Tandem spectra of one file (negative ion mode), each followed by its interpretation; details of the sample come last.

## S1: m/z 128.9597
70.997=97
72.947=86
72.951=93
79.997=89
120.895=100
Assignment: Likely inorganic or metal-containing ion. Observed at 19.5 min. CE 37.

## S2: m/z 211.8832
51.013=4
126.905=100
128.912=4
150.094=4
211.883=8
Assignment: Likely inorganic or metal-containing ion. Observed at 19.6 min. CE 37.

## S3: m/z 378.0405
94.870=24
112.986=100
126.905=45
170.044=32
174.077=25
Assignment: Likely inorganic or metal-containing ion. Observed at 19.7 min. CE 37.

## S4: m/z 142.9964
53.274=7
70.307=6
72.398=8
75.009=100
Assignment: [M-H+HCOONa]- of C2H4O3; best candidate, uncertain: Glycolic acid, O=C(O)CO. This ion alone may not settle the call. Observed at 19.7 min. CE 37.

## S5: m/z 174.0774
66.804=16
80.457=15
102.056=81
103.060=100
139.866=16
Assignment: Likely formula C7H13NO4 ([M-H]-, ion C7H12NO4-). Much of the strong signal is not assigned to this ion. Observed at 19.8 min. CE 37.

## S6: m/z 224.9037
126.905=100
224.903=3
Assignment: Likely inorganic or metal-containing ion. Observed at 19.8 min. CE 37.

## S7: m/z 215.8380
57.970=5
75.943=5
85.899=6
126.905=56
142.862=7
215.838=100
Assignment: Likely inorganic or metal-containing ion. Observed at 20.1 min. CE 37.

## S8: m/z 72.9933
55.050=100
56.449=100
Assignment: Best ion formula, uncertain: C2HO3-. This ion alone may not settle the call. Much of the strong signal is not assigned to this ion. Observed at 20.2 min. CE 37.

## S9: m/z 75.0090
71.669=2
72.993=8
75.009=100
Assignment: Ion formula C2H3O3-; adduct and structure open. May be an in-source fragment. Observed at 20.3 min. CE 37.

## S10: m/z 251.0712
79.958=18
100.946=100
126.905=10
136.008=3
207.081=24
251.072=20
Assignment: Best ion formula, uncertain: C8H15N2O5S-. This spectrum alone may not be enough to confirm it. Much of the strong signal is not assigned to this ion. The spectrum may be mixed. Observed at 20.3 min. CE 37.

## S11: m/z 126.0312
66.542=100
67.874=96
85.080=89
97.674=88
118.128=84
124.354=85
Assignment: Best ion formula, uncertain: C4H4N3O2-. This ion alone may not settle the call. Much of the strong signal is not assigned to this ion. The spectrum may be mixed. Observed at 20.4 min. CE 37.

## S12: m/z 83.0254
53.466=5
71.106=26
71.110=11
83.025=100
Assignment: Best ion formula, uncertain: C3H3N2O-. A better scan would help confirm this. Observed at 20.4 min. CE 37.

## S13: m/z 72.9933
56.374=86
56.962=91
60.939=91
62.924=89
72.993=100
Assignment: Likely formula C2H2O3 ([M-H]-, ion C2HO3-). Much of the strong signal is not assigned to this ion. Observed at 20.6 min. CE 37.

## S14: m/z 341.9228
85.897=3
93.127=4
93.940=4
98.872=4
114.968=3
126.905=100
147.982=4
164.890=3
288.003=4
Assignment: Likely inorganic or metal-containing ion. Observed at 20.6 min. CE 37.

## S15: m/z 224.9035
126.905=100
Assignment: Likely inorganic or metal-containing ion. Observed at 20.6 min. CE 37.

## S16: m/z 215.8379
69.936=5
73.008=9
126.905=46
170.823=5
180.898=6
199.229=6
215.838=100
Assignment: Likely inorganic or metal-containing ion. Observed at 20.8 min. CE 37.

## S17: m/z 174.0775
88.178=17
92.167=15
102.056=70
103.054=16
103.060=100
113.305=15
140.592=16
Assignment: Likely formula C7H13NO4 ([M-H]-, ion C7H12NO4-). Much of the strong signal is not assigned to this ion. Observed at 20.8 min. CE 37.

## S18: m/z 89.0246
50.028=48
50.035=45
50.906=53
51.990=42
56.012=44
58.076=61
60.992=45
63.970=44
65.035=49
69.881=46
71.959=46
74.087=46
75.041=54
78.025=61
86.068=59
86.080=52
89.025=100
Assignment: Best ion formula, uncertain: C3H5O3-. A better scan would help confirm this. Much of the strong signal is not assigned to this ion. Observed at 21.0 min. CE 37.

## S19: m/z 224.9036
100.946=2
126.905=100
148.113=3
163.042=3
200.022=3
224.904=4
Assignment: Likely inorganic or metal-containing ion. Observed at 21.1 min. CE 37.

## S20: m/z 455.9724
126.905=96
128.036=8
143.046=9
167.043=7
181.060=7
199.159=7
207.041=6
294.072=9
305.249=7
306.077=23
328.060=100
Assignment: Unassigned. Observed at 21.1 min. CE 37.

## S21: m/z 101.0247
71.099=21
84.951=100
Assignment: Best ion formula, uncertain: C4H5O3-. The spectrum may be mixed. Observed at 21.1 min. CE 37.

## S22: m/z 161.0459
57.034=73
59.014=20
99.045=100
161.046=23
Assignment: Ion formula C6H9O5-; adduct and structure open. A better scan would help confirm this. Observed at 21.1 min. CE 37.

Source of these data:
Organism or sample type: Mus musculus
Instrument: Thermo Q Exactive Plus Orbitrap
Material: primary hepatocytes
Time: 60 min after glutamine
Treatment: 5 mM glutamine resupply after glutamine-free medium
Genotype: GLS2 knockout
Run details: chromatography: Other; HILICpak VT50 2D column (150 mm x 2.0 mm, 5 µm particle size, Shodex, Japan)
Project: GLS2KO vs WT mouse hepatocytes
